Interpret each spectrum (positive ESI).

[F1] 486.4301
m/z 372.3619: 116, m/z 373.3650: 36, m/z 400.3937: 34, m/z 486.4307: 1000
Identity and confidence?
Best ion formula, uncertain: C32H56NO2+. (p = 0.77). Retention 9.4 min.
Chance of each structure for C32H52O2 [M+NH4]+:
- lupeol acetate, C=C(C)C1CCC2(C)CCC3(C)C(CCC4C5(C)CCC(OC(C)=O)C(C)(C)C5CCC43C)C12 (26%)
- taraxasterol acetate, C=C1CCC2(C)CCC3(C)C(CCC4C5(C)CCC(OC(C)=O)C(C)(C)C5CCC43C)C2C1C (5%)
- other (69%)
Peak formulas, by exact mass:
- 372.3619: C26H46N+
- 400.3937: C28H50N+ (C4H6O2 lost)
- 486.4307: precursor

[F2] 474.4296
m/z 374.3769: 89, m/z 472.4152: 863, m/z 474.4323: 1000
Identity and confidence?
Best ion formula, uncertain: C31H56NO2+. Retention 9.5 min.

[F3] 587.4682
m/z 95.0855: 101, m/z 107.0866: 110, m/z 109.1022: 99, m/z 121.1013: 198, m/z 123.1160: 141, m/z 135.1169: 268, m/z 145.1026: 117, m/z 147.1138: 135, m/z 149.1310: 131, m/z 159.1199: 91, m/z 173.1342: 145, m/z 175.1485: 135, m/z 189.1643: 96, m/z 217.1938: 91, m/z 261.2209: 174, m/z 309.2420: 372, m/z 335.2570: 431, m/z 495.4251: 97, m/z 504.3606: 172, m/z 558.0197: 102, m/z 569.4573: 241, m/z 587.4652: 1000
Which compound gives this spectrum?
Best ion formula, uncertain: C37H63O5+. Retention 9.5 min.
Peak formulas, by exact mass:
- 95.0855: C7H11+
- 121.1013: C9H13+
- 123.1160: C9H15+
- 135.1169: C10H15+
- 175.1485: C13H19+
- 189.1643: C14H21+
- 217.1938: C16H25+
- 261.2209: C18H29O+
- 309.2420: C19H33O3+
- 335.2570: C21H35O3+
- 569.4573: C37H61O4+ (H2O lost)
- 587.4652: precursor

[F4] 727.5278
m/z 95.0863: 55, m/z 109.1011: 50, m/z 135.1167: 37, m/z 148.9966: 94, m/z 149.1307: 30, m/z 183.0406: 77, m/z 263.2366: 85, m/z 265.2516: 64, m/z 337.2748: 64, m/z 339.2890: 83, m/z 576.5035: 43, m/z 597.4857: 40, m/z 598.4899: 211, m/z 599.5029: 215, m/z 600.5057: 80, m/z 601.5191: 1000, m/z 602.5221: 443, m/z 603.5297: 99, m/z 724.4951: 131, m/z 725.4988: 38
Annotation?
Ion C41H76O8P+, likely [M+H]+ of C41H75O8P; structure open. (p = 0.92). Retention 9.8 min.
Chance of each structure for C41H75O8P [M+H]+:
- CCCCCC=CCC=CCCCCCCCC(=O)OC(COC(=O)CCCCCCCC=CCCCCCCCC)COP(=O)(O)OCC (30%)
- CCCCCC=CCC=CCCCCCCCCCC(=O)OC(COC(=O)CCCCCCCC=CCCCCCC)COP(=O)(O)OCC (4%)
- other (66%)
Peak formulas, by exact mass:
- 95.0863: C7H11+
- 109.1011: C8H13+
- 183.0406: C5H12O5P+
- 263.2366: C18H31O+
- 265.2516: C18H33O+
- 337.2748: C21H37O3+
- 339.2890: C21H39O3+
- 599.5029: C39H67O4+
- 601.5191: C39H69O4+

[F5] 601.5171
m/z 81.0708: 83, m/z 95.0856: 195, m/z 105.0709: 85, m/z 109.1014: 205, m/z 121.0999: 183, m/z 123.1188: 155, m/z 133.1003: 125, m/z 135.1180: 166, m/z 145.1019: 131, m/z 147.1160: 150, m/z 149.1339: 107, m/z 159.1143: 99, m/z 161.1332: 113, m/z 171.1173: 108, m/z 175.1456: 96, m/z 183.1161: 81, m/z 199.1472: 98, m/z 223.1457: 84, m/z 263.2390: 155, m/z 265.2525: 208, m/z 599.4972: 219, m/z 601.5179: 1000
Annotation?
By mass alone: 171.1173 C13H15+, 147.1160 C11H15+, 133.1003 C10H13+, 109.1014 C8H13+, 95.0856 C7H11+. Retention 10.0 min.

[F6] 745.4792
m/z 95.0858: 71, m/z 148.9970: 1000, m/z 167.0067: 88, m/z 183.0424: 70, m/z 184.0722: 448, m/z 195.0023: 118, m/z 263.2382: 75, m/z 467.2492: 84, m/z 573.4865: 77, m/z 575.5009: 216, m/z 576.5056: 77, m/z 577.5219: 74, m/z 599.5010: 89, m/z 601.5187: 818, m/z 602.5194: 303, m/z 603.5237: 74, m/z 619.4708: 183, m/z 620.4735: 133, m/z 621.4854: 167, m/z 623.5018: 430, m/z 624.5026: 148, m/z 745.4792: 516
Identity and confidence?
By mass alone: 95.0858 C7H11+. Retention 10.0 min.

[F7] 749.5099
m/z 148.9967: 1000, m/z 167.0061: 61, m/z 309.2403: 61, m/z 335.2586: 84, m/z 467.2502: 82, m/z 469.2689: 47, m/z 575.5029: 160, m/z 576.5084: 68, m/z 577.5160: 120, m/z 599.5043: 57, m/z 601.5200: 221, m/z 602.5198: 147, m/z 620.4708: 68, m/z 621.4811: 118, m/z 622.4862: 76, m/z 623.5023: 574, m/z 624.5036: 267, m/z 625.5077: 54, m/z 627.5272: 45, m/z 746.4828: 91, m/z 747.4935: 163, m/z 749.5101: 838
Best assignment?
Ion C41H75NaO8P+, likely [M+Na]+ of C41H75O8P; structure open. (p = 0.93). Retention 10.1 min.
Chance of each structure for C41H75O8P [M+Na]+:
- CCCCCC=CCC=CCCCCCCCC(=O)OC(COC(=O)CCCCCCCC=CCCCCCCCC)COP(=O)(O)OCC (30%)
- CCCCCC=CCC=CCC=CCCCCCCC(=O)OC(COC(=O)CCCCCCCCCCCCCCC)COP(=O)(O)OCC (9%)
- other (61%)
Peak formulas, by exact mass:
- 148.9967: C2H7NaO4P+
- 335.2586: C21H35O3+
- 467.2502: C23H41NaO6P+
- 599.5043: C39H67O4+
- 601.5200: C39H69O4+
- 627.5272: C39H72NaO4+
- 749.5101: precursor

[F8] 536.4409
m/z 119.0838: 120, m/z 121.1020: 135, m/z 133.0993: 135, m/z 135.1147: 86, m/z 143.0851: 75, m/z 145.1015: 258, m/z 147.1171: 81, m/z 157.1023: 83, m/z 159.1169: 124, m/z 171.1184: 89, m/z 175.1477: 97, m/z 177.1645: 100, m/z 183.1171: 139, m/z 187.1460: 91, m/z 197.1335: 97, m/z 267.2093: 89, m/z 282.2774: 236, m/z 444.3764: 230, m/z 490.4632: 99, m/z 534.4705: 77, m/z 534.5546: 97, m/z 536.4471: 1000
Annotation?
By mass alone: 159.1169 C12H15+, 147.1171 C11H15+, 145.1015 C11H13+, 143.0851 C11H11+. Retention 10.2 min.

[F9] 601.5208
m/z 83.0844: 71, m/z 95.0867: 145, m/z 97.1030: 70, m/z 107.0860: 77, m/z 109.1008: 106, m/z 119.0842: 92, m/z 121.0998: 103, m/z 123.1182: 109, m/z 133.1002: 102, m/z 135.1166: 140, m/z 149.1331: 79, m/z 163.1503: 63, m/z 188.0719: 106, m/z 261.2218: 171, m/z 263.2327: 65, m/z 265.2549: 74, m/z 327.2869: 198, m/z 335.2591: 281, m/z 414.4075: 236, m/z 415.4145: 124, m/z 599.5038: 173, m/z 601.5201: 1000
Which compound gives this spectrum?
Tentative formulas, best first: C39H69O4+, score 0.17. By mass alone: 149.1331 C11H17+, 135.1166 C10H15+, 133.1002 C10H13+, 109.1008 C8H13+, 107.0860 C8H11+. Retention 10.5 min.

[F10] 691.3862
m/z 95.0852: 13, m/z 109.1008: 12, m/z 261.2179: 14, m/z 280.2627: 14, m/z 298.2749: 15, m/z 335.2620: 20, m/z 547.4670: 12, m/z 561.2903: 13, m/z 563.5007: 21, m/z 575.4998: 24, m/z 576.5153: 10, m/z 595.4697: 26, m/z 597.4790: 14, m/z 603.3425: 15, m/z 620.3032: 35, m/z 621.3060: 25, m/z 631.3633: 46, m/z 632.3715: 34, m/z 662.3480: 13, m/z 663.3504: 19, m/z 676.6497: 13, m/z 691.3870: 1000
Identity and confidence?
Losses from the precursor: C2H4O2 to 631.3633. By mass alone: 109.1008 C8H13+, 95.0852 C7H11+. Retention 10.7 min.

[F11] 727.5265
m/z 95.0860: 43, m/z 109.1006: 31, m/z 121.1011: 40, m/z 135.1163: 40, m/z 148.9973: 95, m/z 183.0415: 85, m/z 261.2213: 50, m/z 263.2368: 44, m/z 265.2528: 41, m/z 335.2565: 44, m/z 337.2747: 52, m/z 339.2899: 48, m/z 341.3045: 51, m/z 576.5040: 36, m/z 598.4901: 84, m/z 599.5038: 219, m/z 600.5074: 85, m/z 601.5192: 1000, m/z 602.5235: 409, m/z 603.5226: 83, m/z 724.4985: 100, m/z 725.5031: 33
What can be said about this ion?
Ion C41H76O8P+, likely [M+H]+ of C41H75O8P; structure open. (p = 0.92). Retention 10.8 min.
Chance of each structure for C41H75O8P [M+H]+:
- CCCCCC=CCC=CCCCCCCCC(=O)OC(COC(=O)CCCCCCCC=CCCCCCCCC)COP(=O)(O)OCC (30%)
- CCCCCC=CCC=CCCCCCCCCCC(=O)OC(COC(=O)CCCCCCCC=CCCCCCC)COP(=O)(O)OCC (4%)
- other (66%)
Peak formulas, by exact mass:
- 95.0860: C7H11+
- 135.1163: C10H15+
- 183.0415: C5H12O5P+
- 261.2213: C18H29O+
- 263.2368: C18H31O+
- 265.2528: C18H33O+
- 335.2565: C21H35O3+
- 337.2747: C21H37O3+
- 339.2899: C21H39O3+
- 341.3045: C21H41O3+
- 599.5038: C39H67O4+
- 601.5192: C39H69O4+

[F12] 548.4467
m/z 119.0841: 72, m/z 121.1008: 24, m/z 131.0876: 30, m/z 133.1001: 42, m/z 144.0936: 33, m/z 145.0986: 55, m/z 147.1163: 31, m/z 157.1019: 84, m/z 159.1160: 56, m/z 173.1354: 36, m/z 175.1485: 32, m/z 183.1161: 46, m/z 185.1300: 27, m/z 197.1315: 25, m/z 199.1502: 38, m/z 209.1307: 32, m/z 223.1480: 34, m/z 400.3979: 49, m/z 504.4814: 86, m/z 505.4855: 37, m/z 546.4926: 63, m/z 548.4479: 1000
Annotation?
By mass alone: 159.1160 C12H15+, 147.1163 C11H15+, 133.1001 C10H13+, 121.1008 C9H13+. Retention 10.9 min.

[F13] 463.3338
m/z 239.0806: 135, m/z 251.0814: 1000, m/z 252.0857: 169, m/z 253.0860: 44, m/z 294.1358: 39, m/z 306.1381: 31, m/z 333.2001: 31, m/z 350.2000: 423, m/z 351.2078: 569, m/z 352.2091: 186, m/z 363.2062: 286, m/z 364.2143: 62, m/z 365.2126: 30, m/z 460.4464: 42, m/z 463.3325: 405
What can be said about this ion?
Tentatively 1,4-bis(octylamino)anthracene-9,10-dione, CCCCCCCCNc1ccc(NCCCCCCCC)c2c1C(=O)c1ccccc1C2=O or a related isomer (C30H42N2O2, [M+H]+). Class: Anthracenes. (p = 0.52). Retention 10.9 min.
Chance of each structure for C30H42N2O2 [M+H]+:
- 1,4-bis(octylamino)anthracene-9,10-dione, CCCCCCCCNc1ccc(NCCCCCCCC)c2c1C(=O)c1ccccc1C2=O (26%)
- 1,4-bis(2-ethylhexylamino)anthracene-9,10-dione, CCCCC(CC)CNc1ccc(NCC(CC)CCCC)c2c1C(=O)c1ccccc1C2=O (26%)
- other (48%)
Peak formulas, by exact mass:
- 239.0806: C14H11N2O2+
- 251.0814: C15H11N2O2+
- 350.2000: C22H26N2O2+•
- 351.2078: C22H27N2O2+
- 363.2062: C23H27N2O2+
- 463.3325: precursor

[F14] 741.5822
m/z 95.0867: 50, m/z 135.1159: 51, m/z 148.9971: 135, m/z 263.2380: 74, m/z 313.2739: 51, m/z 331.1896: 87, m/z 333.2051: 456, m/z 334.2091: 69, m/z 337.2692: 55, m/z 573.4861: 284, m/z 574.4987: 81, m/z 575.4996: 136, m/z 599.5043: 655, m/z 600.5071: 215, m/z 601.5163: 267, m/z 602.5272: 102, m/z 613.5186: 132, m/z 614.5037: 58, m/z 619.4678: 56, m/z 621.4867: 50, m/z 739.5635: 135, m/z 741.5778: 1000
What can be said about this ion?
By mass alone: 135.1159 C10H15+. Retention 11.1 min.

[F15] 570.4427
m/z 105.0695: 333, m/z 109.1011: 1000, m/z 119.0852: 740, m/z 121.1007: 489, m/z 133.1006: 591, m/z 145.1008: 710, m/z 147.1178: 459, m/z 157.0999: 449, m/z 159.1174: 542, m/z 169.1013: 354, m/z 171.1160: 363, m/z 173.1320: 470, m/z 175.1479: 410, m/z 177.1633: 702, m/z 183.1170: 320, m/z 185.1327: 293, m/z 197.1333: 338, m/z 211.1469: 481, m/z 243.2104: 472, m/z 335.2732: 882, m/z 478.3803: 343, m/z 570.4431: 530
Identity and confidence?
Tentative formulas, best first: C36H61NO2P+, score 0.11. By mass alone: 173.1320 C13H17+, 171.1160 C13H15+, 169.1013 C13H13+, 159.1174 C12H15+, 157.0999 C12H13+, 145.1008 C11H13+, 133.1006 C10H13+, 121.1007 C9H13+, 119.0852 C9H11+, 109.1011 C8H13+, 105.0695 C8H9+. Retention 11.2 min.

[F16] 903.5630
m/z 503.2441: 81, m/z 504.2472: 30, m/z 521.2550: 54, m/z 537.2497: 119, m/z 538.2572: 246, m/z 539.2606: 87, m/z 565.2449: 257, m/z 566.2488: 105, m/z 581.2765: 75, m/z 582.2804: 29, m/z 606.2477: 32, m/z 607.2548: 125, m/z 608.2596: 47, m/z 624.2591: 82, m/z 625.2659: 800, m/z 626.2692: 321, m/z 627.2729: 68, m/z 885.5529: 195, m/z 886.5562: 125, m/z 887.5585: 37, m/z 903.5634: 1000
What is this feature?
Best ion formula, uncertain: C55H75N4O7+. Another ion of the same compound would help confirm this. (p = 0.59). Retention 11.3 min.
Peak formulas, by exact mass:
- 537.2497: C32H33N4O4+
- 538.2572: C34H36NO5+
- 565.2449: C33H33N4O5+
- 581.2765: C34H37N4O5+
- 606.2477: C37H36NO7+
- 607.2548: C35H35N4O6+
- 624.2591: C35H36N4O7+•
- 625.2659: C35H37N4O7+
- 885.5529: C55H73N4O6+ (H2O lost)
- 886.5562: C55H74N4O6+•
- 903.5634: precursor

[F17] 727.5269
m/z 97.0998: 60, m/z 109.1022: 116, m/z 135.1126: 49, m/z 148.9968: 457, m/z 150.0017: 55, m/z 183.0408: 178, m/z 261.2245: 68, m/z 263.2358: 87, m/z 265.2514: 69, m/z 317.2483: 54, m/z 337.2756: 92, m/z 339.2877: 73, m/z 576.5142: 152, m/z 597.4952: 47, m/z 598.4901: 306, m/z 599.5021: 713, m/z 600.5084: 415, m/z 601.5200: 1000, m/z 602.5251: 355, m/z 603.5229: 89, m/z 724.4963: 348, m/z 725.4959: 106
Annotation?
Ion C41H76O8P+, likely [M+H]+ of C41H75O8P; structure open. Class: Glycerophospholipids. (p = 0.84). Retention 11.6 min.
Chance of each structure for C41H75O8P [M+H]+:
- CCC=CCC=CCC=CCCCCCCCC(=O)OC(COC(=O)CCCCCCCCCCCCCCCCC)COP(=O)(O)OCC (26%)
- CCCCCC=CCC=CCCCCCCCCCC(=O)OC(COC(=O)CCCCCCCC=CCCCCCC)COP(=O)(O)OCC (8%)
- other (66%)
Peak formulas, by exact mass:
- 183.0408: C5H12O5P+
- 263.2358: C18H31O+
- 265.2514: C18H33O+
- 317.2483: C21H33O2+
- 339.2877: C21H39O3+
- 599.5021: C39H67O4+
- 600.5084: C39H68O4+•
- 601.5200: C39H69O4+

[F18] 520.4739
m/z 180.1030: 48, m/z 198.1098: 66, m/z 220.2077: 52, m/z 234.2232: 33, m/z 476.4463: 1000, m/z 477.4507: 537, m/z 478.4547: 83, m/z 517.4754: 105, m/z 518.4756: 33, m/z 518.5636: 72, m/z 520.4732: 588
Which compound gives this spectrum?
Tentative formulas, best first: C33H62NO3+, score 0.41. Retention 11.9 min.

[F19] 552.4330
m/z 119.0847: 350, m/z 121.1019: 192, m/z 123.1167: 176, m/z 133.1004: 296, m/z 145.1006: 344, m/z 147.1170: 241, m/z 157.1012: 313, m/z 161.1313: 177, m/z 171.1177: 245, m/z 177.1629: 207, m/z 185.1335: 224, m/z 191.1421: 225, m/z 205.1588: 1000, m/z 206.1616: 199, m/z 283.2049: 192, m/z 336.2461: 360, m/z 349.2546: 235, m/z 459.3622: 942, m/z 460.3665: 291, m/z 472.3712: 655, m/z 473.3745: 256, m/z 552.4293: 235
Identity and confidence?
By mass alone: 161.1313 C12H17+, 157.1012 C12H13+, 147.1170 C11H15+, 145.1006 C11H13+, 133.1004 C10H13+, 123.1167 C9H15+, 121.1019 C9H13+, 119.0847 C9H11+. Retention 12.2 min.

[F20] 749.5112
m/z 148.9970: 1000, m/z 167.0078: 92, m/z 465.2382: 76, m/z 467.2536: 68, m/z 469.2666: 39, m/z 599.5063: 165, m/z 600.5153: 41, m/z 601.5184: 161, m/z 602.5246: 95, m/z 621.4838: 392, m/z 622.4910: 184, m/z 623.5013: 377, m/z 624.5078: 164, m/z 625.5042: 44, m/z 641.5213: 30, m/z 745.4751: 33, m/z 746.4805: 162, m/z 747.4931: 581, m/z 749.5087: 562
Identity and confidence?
Ion C41H75NaO8P+, likely [M+Na]+ of C41H75O8P; structure open. (p = 0.97). Retention 12.3 min.
Chance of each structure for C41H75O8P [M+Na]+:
- CCCCCC=CCC=CCCCCCCCC(=O)OC(COC(=O)CCCCCCCC=CCCCCCCCC)COP(=O)(O)OCC (30%)
- CCC=CCC=CCC=CCCCCCCCCCC(=O)OC(COC(=O)CCCCCCCCCCCCCCC)COP(=O)(O)OCC (8%)
- CCCC=CCC=CCCCCCCCC(=O)OC(COC(=O)CCCCCCCCCC=CCCCCCCCC)COP(=O)(O)OCC (4%)
- other (58%)
Peak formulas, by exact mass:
- 148.9970: C2H7NaO4P+
- 167.0078: C2H9NaO5P+
- 465.2382: C23H39NaO6P+
- 749.5087: precursor

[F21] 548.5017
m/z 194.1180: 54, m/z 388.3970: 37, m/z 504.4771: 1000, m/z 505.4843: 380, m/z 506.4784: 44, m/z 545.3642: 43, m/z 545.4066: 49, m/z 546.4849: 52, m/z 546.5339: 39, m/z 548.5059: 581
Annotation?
Tentative formulas, best first: C35H66NO3+, score 0.61. The first would be C35H65NO3 as [M+H]+. Assuming C35H66NO3+: peaks explained: 504.4771 C33H62NO2+, 194.1180 C11H16NO2+. Retention 12.6 min.

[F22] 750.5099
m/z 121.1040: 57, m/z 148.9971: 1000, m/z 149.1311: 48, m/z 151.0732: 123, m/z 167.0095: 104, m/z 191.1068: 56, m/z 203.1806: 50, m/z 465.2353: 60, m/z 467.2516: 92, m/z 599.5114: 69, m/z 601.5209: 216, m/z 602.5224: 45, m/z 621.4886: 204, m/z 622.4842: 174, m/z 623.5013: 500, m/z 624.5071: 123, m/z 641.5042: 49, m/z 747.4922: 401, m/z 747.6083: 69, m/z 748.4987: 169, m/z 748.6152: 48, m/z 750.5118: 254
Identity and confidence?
Tentatively CCCCCC=CCC=CCC=CCCCCCCC(=O)OC(COC(=O)CCCCCCCCCCCCCCC)COP(=O)(O)OCC or a related isomer (C41H75O8P, [M+Na]+). The selected precursor is its M+1 isotope peak. (p = 0.52). Retention 12.9 min.

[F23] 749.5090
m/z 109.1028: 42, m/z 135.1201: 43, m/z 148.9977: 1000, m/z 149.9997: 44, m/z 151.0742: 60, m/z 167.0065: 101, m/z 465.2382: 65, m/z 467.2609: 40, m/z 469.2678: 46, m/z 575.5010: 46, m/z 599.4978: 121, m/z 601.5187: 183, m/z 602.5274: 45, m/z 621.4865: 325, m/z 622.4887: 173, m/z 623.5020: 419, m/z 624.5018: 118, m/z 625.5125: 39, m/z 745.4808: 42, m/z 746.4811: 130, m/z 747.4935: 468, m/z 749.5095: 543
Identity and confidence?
Ion C41H75NaO8P+, likely [M+Na]+ of C41H75O8P; structure open. Class: Glycerophospholipids. (p = 0.96). Retention 12.9 min.
Chance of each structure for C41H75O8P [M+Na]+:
- CCCCCC=CCC=CCCCCCCCC(=O)OC(COC(=O)CCCCCCCC=CCCCCCCCC)COP(=O)(O)OCC (30%)
- CCC=CCC=CCC=CCCCCCCCCCC(=O)OC(COC(=O)CCCCCCCCCCCCCCC)COP(=O)(O)OCC (8%)
- CCCC=CCC=CCCCCCCCC(=O)OC(COC(=O)CCCCCCCCCC=CCCCCCCCC)COP(=O)(O)OCC (4%)
- other (58%)
Peak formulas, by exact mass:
- 148.9977: C2H7NaO4P+
- 151.0742: C9H11O2+
- 465.2382: C23H39NaO6P+
- 599.4978: C37H68NaO4+
- 749.5095: precursor

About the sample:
Source given for the study: food metagenome
Instrument: maXis
Method: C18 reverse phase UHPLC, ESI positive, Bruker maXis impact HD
Food category: food_source_plant
Extract: ethanol-water (19:1)
Material: Cilantro_raw
Setting: solid material, frozen
Project: GFOP - Food - Beverage - Data set 1
Keywords: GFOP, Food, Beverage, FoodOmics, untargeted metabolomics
